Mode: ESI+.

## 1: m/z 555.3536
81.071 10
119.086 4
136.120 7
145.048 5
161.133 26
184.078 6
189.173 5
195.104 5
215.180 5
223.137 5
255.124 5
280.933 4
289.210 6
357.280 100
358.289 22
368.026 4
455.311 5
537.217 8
C30H51O9+; most likely C30H50O9 as [M+H]+. No structure assigned. Class: Steroids and steroid derivatives. Observed at 6.1 min.
Annotated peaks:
- 81.071 C6H9+
- 119.086 C9H11+
- 161.133 C12H17+
- 255.124 C13H19O5+
- 357.280 C24H37O2+ loss of C6H14O7
- 358.289 C24H38O2+•
Structure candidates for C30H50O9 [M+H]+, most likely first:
- CC(CCC(=O)O)C1CCC2C3CCC4CC(OC5OC(CO)C(O)C(O)C5O)CCC4(C)C3CC(O)C12C (0.22)
- chenodeoxycholic acid-3-O-glucoside, CC(CCC(=O)O)C1CCC2C3C(O)CC4CC(OC5OC(CO)C(O)C(O)C5O)CCC4(C)C3CCC12C (0.09)
- none of these (0.69)

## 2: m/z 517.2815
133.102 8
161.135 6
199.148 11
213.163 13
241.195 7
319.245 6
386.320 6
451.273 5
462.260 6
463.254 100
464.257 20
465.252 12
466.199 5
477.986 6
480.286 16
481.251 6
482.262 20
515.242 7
Best ion formula, uncertain: C26H45O8S+. This scan alone may not settle the call. Observed at 6.1 min.
Annotated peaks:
- 133.102 C10H13+
- 319.245 C24H31+ loss of C2H14O8S
- 451.273 C25H39O7+ loss of CH6OS
- 463.254 C26H39O5S+ loss of 3 H2O
Structure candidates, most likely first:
- CC(C=CC(C)C1CC(O)C2C3CC(O)C4(O)CC(O)CCC4(C)C3CCC12C)COS(=O)(=O)O as [M+H]+ (0.10)
- CC(CCC(O)C(CO)OS(=O)(=O)O)C1CCC2C3C(O)CC4CC(O)CCC4(C)C3CC(O)C12C as [M+H-H2O]+ (0.03)
- none of these (0.87)

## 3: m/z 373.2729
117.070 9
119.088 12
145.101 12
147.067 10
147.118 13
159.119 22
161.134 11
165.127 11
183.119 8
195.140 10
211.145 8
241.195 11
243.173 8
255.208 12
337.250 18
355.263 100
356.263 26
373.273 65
Low-mass fragments fit 161.134 C12H17+. Formula: undetermined. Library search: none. Observed at 6.1 min.

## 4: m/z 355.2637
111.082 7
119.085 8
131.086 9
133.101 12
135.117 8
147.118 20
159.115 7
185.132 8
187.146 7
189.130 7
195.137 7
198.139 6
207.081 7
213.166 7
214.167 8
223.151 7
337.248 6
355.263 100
Best ion formula, uncertain: C24H35O2+. Observed at 6.2 min.

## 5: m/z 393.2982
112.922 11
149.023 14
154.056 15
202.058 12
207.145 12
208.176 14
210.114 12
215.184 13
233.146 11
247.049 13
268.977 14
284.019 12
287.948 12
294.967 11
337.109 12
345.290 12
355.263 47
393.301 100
Best ion formula, uncertain: C22H42NaO4+. Another ion of the same compound would help confirm this. Some main peaks are unassigned, so the spectrum may be mixed. Observed at 6.2 min.

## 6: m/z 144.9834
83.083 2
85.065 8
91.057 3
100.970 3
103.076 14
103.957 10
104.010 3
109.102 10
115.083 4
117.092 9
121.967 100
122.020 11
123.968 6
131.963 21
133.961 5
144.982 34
Likely iron adduct ion: FeC3H7NO2+. Observed at 6.2 min.

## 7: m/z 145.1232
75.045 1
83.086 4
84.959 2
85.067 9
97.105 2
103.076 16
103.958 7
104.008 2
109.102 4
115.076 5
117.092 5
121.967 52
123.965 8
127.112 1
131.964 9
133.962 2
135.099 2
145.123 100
C8H17O2+; most likely C8H16O2 as [M+H]+. No structure assigned. Observed at 6.2 min.

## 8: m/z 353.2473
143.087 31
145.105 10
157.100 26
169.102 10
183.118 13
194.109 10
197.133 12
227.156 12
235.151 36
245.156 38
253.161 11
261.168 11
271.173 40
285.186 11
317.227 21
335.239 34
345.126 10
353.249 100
Best ion formula, uncertain: C24H33O2+. May be an in-source fragment. Observed at 6.3 min.

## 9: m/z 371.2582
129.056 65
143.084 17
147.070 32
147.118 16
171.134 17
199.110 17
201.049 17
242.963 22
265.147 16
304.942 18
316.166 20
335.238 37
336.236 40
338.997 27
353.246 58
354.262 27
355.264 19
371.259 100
Composition C24H35O3+; not identified further. May be an in-source fragment. Some main peaks are unassigned, so the spectrum may be mixed. Observed at 6.3 min.

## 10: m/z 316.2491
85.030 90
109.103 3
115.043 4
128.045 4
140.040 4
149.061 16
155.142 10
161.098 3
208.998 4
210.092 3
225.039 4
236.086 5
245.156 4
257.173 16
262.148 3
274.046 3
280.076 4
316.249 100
Best ion formula, uncertain: C17H34NO4+. This scan alone may not settle the call. Observed at 6.3 min.
Annotated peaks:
- 85.030 C4H5O2+
- 149.061 C9H9O2+ loss of C8H25NO2
- 316.249 C17H34NO4+ (precursor)

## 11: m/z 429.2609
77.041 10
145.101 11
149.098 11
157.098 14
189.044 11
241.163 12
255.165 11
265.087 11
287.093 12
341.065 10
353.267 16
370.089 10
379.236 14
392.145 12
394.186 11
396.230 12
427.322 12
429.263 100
Composition C24H38NaO5+; not identified further. Another ion of the same compound would help confirm this. Observed at 6.3 min.

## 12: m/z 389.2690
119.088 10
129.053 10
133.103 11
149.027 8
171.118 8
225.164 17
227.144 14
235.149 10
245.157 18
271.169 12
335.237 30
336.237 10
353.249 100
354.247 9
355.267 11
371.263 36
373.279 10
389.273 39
Composition C24H37O4+; not identified further. Observed at 6.3 min.

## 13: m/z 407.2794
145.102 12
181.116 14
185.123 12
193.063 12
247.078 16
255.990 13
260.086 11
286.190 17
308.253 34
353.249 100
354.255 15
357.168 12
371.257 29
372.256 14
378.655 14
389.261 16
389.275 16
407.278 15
C24H39O5+; most likely C24H38O5 as [M+H]+. No structure assigned. Observed at 6.3 min.

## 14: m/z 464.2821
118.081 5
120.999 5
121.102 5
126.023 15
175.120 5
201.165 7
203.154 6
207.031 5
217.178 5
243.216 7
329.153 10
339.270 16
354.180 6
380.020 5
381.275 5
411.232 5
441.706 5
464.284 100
Composition C26H42NO4S+; not identified further. This scan alone may not settle the call. Observed at 6.4 min.

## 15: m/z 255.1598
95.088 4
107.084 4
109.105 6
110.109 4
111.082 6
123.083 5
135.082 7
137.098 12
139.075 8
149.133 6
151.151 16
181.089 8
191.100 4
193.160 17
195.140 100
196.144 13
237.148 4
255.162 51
C14H23O4+; most likely C14H22O4 as [M+H]+. No structure assigned. This scan alone may not settle the call. Observed at 6.4 min.
Annotated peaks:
- 111.082 C7H11O+ loss of C7H12O3
- 135.082 C9H11O+ loss of C5H12O3
- 137.098 C9H13O+ loss of C5H10O3
- 139.075 C8H11O2+ loss of C6H12O2
- 149.133 C11H17+ loss of C3H6O4
- 193.160 C13H21O+ loss of CH2O3
- 195.140 C12H19O2+ loss of C2H4O2
- 255.162 C14H23O4+ (precursor)

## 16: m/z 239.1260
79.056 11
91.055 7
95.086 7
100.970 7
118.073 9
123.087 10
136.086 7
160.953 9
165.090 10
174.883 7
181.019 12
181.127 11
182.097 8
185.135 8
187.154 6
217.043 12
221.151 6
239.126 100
Best ion formula, uncertain: C11H20NaO4+. Another ion of the same compound would help confirm this. Observed at 6.4 min.

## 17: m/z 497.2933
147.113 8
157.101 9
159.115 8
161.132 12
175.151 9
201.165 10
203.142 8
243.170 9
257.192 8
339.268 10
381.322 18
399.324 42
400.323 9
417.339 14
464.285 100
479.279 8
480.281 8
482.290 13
Best ion formula, uncertain: C27H45O6S+. May be an in-source fragment. Some main peaks are unassigned, so the spectrum may be mixed. Observed at 6.4 min.

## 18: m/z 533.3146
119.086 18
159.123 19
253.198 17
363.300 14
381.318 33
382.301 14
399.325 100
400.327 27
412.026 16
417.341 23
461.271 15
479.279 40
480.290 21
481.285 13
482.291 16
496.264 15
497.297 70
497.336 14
Composition C27H49O8S+; not identified further. Some main peaks are unassigned, so the spectrum may be mixed. Observed at 6.5 min.

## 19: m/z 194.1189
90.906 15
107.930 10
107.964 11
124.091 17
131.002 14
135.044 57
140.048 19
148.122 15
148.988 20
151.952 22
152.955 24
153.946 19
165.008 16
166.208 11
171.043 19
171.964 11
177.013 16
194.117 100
Reads as inorganic or metal-containing ion. This scan alone may not settle the call. Observed at 6.5 min.

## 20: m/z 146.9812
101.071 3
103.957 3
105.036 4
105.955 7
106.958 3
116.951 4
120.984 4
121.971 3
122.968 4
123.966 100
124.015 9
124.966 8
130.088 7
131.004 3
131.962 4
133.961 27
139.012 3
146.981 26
Reads as inorganic or metal-containing ion. Observed at 6.6 min.

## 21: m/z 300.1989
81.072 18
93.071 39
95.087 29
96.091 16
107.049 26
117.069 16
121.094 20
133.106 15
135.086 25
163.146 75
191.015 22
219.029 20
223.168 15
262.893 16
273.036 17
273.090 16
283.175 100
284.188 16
Best ion formula, uncertain: C16H30NO2S+. Some main peaks are unassigned, so the spectrum may be mixed. Observed at 6.6 min.

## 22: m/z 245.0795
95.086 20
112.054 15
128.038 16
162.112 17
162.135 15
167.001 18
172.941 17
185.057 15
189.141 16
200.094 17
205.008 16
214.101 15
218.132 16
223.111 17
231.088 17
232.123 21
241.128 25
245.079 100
Low-mass fragments fit 95.086 C7H11+. Formula: undetermined. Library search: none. Observed at 6.6 min.

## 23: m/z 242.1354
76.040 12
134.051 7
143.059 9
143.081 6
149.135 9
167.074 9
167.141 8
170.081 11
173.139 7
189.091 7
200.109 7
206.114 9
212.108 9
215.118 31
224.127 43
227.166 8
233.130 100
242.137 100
Losses from the precursor: H2O to 224.127. Formula: undetermined. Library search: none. Observed at 6.7 min.

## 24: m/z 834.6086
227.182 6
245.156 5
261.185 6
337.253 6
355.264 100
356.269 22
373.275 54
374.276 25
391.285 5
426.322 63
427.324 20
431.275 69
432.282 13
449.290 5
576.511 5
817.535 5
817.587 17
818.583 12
Composition C48H84NO10+; not identified further. Observed at 6.7 min.

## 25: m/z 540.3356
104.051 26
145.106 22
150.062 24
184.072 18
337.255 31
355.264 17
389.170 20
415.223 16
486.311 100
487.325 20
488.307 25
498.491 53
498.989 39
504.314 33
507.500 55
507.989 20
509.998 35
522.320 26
Best ion formula, uncertain: C29H50NO6S+. Some main peaks are unassigned, so the spectrum may be mixed. Observed at 6.8 min.

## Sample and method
Sample origin: Mus musculus
Instrument: maXis 4G
Setting: specific-pathogen-free
Dose: undiluted
Material: portal vein blood plasma
Extract: methanol
Title: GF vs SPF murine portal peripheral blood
Tags: blood, mouse, bile acids, portal, peripheral, SPF
